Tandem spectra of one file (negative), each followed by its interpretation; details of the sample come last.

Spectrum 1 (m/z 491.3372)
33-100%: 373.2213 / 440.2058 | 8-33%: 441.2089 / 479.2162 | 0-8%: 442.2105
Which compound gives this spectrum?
Ion formula probably C29H47O6-. A better scan would help confirm this. Some main peaks are unassigned, so the spectrum may be mixed.

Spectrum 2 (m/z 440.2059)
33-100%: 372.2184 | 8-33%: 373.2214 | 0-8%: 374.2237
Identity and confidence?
Tentatively Equisetin, CC=CC1C=CC2CC(C)CCC2C1(C)C(O)=C1C(=O)C(CO)N(C)C1=O (C22H31NO4, [M-H+HCOONa]-). Another ion of the same compound would help confirm this.

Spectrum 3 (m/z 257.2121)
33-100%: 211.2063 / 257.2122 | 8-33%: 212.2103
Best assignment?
Neutral losses: CH2O2 to 211.2063. The ion is C15H29O3-. Class: Fatty Acyls. Collision energy 50.

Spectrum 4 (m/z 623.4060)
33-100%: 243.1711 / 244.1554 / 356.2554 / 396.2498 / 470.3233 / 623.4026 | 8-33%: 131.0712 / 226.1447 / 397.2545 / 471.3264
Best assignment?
Low-mass fragments fit 131.0712 C6H11O3-. Collision energy 50.

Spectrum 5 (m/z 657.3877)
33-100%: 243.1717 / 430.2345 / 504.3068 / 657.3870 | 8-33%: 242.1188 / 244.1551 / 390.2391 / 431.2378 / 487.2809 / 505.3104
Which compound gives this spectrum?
No confident match or formula. Collision energy 50.

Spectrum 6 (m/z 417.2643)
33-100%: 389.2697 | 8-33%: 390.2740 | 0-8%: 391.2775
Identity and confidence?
Neutral losses: CO to 389.2697. The ion is C25H37O5-.

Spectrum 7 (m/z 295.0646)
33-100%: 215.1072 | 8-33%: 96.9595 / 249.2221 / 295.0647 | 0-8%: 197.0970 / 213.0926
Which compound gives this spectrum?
Neutral losses: SO3 to 215.1072. Candidate ion formulas, none certain: C14H15O5S- (score 0.86, explains 69%). The first would be C14H16O5S as [M-H]-. Under C14H15O5S-: peaks explained: 215.1072 C14H15O2-, 213.0926 C14H13O2-, 197.0970 C14H13O-, 96.9595 HO4S-. Collision energy 50.

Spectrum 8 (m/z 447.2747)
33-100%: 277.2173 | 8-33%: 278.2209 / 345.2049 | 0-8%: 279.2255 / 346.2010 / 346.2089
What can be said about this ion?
Ion formula probably C26H39O6-.

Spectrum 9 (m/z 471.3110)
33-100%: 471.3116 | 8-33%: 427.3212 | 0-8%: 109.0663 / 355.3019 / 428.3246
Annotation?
Neutral losses: CO2 to 427.3212. Fragment formulas: 427.3212 C28H43O3-, 109.0663 C7H9O-. Ion C29H43O5-, likely [M-H]- of C29H44O5; structure open. Collision energy 50.
Structure candidates for C29H44O5 [M-H]-, most likely first: Camphoratin B, C=C(CCC(C)C1CCC2C3=C(C(=O)CC21C)C1(C)CCC(O)C(C)C1CC3O)C(C)C(=O)O: 0.37 | CC(CCCC(C(=O)O)C(=O)O)C1CC=C2C3=C(CCC21C)C1(C)CCC(O)C(C)(C)C1CC3: 0.13 | none of these: 0.50

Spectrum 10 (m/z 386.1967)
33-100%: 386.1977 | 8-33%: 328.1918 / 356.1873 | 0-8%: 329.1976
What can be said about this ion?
Neutral losses: CH2O to 356.1873. Fragment formulas: 356.1873 C21H26NO4-, 328.1918 C20H26NO3-. Ion formula probably C22H28NO5-. Collision energy 50.

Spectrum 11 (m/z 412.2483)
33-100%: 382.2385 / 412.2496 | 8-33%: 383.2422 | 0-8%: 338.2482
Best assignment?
Neutral losses: CH2O to 382.2385. Peaks explained: 382.2385 C24H32NO3-, 338.2482 C23H32NO-. Tentatively Phomasetin, CC=CC=CC1C(C)=CC2CC(C)CCC2C1(C)C(O)=C1C(=O)C(CO)N(C)C1=O (C25H35NO4, [M-H]-). Collision energy 50.
Structure candidates for C25H35NO4 [M-H]-, most likely first: Phomasetin, CC=CC=CC1C(C)=CC2CC(C)CCC2C1(C)C(O)=C1C(=O)C(CO)N(C)C1=O: 0.56 | none of these: 0.44

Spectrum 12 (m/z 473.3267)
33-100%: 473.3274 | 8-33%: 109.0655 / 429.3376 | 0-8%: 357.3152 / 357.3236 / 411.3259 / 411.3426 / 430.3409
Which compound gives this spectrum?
Neutral losses: CO2 to 429.3376. Candidate ion formulas, none certain: C29H45O5- (score 0.76, explains 60%). The first would be C29H46O5 as [M-H]-. Under C29H45O5-: peaks explained: 429.3376 C28H45O3-, 109.0655 C7H9O-. Collision energy 50.

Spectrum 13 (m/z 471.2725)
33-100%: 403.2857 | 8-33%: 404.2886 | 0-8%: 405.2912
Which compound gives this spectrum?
Ion C26H40NaO6-, likely [M-H+HCOONa]- of C25H40O4; structure open. Another ion of the same compound would help confirm this.

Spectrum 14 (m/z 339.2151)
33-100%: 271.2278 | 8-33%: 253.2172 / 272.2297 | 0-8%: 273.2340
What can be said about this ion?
Ion C17H32NaO5-, likely [M-H+HCOONa]- of C16H32O3; structure open. Another ion of the same compound would help confirm this.

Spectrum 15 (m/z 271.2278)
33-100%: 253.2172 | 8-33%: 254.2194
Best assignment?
Neutral losses: H2O to 253.2172. The ion is C16H31O3-. A better scan would help confirm this.
